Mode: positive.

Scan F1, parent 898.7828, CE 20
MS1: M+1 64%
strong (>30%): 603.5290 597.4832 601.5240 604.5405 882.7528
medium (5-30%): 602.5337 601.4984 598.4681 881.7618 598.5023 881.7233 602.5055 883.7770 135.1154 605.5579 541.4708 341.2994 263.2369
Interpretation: Composition C57H104NO6+; not identified further. Class: Glycerolipids. This scan alone may not settle the call. Observed at 8.4 min.
Peaks:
  135.1154 C10H15+
  263.2369 C18H31O+
  597.4832 C39H65O4+
  598.5023 C35H68NO6+
  601.5240 C39H69O4+
  602.5337 C35H72NO6+
  603.5290 C39H71O4+
  881.7618 C57H101O6+ (loss of NH3)
  882.7528 C56H100NO6+ (loss of CH4)

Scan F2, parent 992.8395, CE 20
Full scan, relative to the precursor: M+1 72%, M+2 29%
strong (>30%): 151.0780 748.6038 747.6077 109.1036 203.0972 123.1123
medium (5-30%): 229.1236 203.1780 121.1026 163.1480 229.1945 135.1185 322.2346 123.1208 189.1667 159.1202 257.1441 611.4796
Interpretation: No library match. No confident formula. By mass alone: 135.1185 C10H15+. Observed at 9.3 min.

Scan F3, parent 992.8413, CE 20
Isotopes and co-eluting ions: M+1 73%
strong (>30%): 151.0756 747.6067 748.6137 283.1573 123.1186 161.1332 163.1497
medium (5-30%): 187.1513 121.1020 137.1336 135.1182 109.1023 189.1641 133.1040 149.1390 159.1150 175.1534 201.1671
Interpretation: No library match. No confident formula. By mass alone: 163.1497 C12H19+, 149.1390 C5H17N4O+, 137.1336 C10H17+, 135.1182 C10H15+, 123.1186 C9H15+, 109.1023 C8H13+. Observed at 9.3 min.

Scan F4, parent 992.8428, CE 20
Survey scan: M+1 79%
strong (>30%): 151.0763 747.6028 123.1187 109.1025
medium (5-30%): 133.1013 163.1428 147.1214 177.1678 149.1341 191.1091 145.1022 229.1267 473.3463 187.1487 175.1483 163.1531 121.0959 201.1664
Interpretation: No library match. No confident formula. By mass alone: 163.1428 C7H19N2O2+, 149.1341 C11H17+, 109.1025 C8H13+. Observed at 9.3 min.

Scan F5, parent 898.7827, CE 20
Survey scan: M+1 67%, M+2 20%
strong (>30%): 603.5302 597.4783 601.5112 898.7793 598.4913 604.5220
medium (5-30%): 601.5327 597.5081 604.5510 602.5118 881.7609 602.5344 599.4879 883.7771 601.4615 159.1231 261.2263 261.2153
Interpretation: Composition C57H104NO6+; not identified further. This scan alone may not settle the call. Observed at 8.4 min.
Peaks:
  597.5081 C36H69O6+
  603.5302 C39H71O4+
  604.5510 C35H74NO6+
  881.7609 C57H101O6+ (loss of NH3)
  898.7793 C57H104NO6+ precursor

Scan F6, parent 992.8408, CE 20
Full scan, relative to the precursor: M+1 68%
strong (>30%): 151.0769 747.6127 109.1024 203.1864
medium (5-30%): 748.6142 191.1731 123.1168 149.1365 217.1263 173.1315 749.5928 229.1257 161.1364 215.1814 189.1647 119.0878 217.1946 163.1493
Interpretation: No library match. No confident formula. By mass alone: 163.1493 C12H19+, 109.1024 C8H13+. Observed at 9.3 min.

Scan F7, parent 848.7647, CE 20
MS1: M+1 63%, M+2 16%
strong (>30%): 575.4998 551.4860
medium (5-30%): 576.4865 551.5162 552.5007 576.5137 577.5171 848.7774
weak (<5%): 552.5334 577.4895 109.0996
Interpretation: Tentative composition C53H102NO6+. Class: Glycerolipids. Observed at 8.5 min.
Peaks:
  109.0996 C8H13+
  552.5007 C34H66NO4+
  552.5334 C35H70NO3+
  575.4998 C37H67O4+
  577.5171 C37H69O4+
  848.7774 C53H102NO6+ precursor

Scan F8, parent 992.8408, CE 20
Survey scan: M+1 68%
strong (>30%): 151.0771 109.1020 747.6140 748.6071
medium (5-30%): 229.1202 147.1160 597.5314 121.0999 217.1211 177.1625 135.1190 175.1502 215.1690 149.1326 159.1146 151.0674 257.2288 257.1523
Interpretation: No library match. No confident formula. By mass alone: 109.1020 C8H13+. Observed at 9.3 min.

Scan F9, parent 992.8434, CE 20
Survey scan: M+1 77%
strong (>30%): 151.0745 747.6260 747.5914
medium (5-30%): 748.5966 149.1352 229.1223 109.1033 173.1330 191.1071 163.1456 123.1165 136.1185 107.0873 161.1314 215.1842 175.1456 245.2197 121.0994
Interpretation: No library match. No confident formula. By mass alone: 107.0873 C8H11+. Observed at 9.4 min.

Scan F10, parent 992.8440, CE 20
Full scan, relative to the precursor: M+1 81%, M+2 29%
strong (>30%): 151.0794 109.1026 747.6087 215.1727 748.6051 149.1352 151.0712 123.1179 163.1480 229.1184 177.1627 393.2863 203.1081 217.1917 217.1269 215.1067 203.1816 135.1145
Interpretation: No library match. No confident formula. By mass alone: 123.1179 C9H15+, 109.1026 C8H13+. Observed at 9.2 min.

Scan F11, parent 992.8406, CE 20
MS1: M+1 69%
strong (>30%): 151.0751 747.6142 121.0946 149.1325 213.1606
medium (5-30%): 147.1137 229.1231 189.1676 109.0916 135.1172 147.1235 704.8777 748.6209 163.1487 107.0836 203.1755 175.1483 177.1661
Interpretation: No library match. No confident formula. By mass alone: 163.1487 C12H19+, 147.1235 C5H15N4O+. Observed at 9.4 min.

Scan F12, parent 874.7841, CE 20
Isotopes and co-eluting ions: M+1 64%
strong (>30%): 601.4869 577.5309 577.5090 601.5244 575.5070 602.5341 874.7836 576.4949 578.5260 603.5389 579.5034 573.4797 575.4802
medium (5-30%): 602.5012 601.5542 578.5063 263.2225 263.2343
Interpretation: Composition C55H104NO6+; not identified further. Class: Glycerolipids. Observed at 8.6 min.
Peaks:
  263.2225 C14H31O4+
  263.2343 C18H31O+
  575.5070 C37H67O4+
  576.4949 C36H66NO4+
  579.5034 C36H67O5+
  601.5244 C39H69O4+
  601.5542 C40H73O3+
  602.5341 C35H72NO6+
  874.7836 C55H104NO6+ precursor

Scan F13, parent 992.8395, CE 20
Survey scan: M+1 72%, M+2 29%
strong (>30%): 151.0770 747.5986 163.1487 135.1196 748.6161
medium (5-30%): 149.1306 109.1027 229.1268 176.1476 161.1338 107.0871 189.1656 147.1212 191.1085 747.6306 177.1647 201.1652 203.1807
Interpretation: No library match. No confident formula. By mass alone: 163.1487 C12H19+, 109.1027 C8H13+, 107.0871 C8H11+. Observed at 9.3 min.

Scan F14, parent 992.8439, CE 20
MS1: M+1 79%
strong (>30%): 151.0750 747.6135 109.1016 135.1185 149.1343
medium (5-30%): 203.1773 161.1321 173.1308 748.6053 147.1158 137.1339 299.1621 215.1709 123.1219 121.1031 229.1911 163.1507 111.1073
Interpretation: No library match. No confident formula. By mass alone: 149.1343 C11H17+, 137.1339 C10H17+, 135.1185 C10H15+, 109.1016 C8H13+. Observed at 9.3 min.

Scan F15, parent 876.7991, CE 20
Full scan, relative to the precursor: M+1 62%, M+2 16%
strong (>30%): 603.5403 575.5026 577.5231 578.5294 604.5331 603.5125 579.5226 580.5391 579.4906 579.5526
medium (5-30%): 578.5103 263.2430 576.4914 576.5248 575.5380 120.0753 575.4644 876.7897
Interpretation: Tentative composition C55H106NO6+. Class: Glycerolipids. Observed at 8.9 min.
Peaks:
  575.5026 C37H67O4+
  575.5380 C38H71O3+
  576.5248 C33H70NO6+
  577.5231 C37H69O4+
  578.5103 C36H68NO4+
  603.5403 C39H71O4+
  604.5331 C38H70NO4+

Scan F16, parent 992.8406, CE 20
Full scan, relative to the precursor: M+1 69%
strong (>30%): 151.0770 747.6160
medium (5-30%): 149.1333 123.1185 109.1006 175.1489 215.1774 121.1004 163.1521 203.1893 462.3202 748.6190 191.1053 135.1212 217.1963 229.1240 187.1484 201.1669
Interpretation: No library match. No confident formula. By mass alone: 149.1333 C11H17+, 123.1185 C9H15+. Observed at 9.4 min.

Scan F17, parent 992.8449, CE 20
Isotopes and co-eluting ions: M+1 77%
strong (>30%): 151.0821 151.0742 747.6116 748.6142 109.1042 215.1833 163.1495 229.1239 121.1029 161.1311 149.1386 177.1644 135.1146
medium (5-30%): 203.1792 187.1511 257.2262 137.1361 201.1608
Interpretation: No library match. No confident formula. By mass alone: 163.1495 C12H19+, 149.1386 C5H17N4O+. Observed at 9.3 min.

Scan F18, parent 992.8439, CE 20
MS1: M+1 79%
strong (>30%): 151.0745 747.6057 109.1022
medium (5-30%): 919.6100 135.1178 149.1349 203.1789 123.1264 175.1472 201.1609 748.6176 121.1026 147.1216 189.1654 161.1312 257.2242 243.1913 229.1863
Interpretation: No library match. No confident formula. By mass alone: 135.1178 C10H15+, 109.1022 C8H13+. Observed at 9.3 min.

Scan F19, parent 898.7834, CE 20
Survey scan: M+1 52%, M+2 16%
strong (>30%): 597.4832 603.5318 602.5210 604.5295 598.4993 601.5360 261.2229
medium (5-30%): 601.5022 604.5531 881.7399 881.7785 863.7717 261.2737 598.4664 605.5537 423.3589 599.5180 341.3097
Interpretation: Composition C57H104NO6+; not identified further. Class: Glycerolipids. This scan alone may not settle the call. Observed at 8.5 min.
Peaks:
  261.2229 C18H29O+
  423.3589 C30H47O+
  597.4832 C39H65O4+
  598.4993 C35H68NO6+
  599.5180 C36H71O6+
  601.5360 C36H73O6+
  602.5210 C38H68NO4+
  603.5318 C39H71O4+
  604.5295 C38H70NO4+
  604.5531 C35H74NO6+
  605.5537 C39H73O4+

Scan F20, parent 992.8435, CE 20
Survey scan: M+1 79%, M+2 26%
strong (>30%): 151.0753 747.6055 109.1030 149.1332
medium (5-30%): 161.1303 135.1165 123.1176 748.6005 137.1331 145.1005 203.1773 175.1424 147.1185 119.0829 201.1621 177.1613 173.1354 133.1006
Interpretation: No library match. No confident formula. By mass alone: 149.1332 C11H17+, 137.1331 C10H17+, 123.1176 C9H15+. Observed at 9.3 min.

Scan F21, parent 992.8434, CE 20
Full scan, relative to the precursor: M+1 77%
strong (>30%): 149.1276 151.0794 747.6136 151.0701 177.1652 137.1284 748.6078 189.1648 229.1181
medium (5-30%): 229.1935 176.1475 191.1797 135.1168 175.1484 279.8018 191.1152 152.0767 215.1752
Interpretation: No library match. No confident formula. Observed at 9.4 min.

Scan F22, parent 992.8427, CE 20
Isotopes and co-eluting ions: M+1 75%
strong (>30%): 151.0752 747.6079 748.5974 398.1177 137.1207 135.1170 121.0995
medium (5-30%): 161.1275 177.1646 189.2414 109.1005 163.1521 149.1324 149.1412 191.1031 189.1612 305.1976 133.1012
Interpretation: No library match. No confident formula. By mass alone: 149.1412 C5H17N4O+. Observed at 9.2 min.

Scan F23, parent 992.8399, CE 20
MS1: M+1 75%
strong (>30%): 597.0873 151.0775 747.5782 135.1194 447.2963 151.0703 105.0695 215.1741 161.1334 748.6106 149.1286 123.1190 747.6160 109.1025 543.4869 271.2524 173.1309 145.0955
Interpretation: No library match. No confident formula. By mass alone: 145.0955 C6H13N2O2+, 109.1025 C8H13+. Observed at 9.2 min.

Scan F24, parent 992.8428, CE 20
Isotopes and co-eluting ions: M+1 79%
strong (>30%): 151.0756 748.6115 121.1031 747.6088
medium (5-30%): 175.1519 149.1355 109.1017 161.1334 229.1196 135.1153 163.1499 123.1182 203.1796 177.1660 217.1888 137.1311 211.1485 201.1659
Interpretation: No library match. No confident formula. By mass alone: 163.1499 C12H19+, 123.1182 C9H15+, 109.1017 C8H13+. Observed at 9.3 min.

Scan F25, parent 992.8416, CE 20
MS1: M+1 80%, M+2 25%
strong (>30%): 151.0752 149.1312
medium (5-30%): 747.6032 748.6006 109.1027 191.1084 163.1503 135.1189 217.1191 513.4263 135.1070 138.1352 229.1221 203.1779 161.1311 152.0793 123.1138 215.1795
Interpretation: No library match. No confident formula. By mass alone: 109.1027 C8H13+. Observed at 9.3 min.

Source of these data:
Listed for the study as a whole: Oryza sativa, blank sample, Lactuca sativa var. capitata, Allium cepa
Acquired on: Waters Xevo G2 Q-Tof
Sample metadata: tissue: leaf, stem; organism: Citrullus lanatus subsp. Vulgaris; growth med: soil (promix and vermiculite); cultivar: sugar moon
Study: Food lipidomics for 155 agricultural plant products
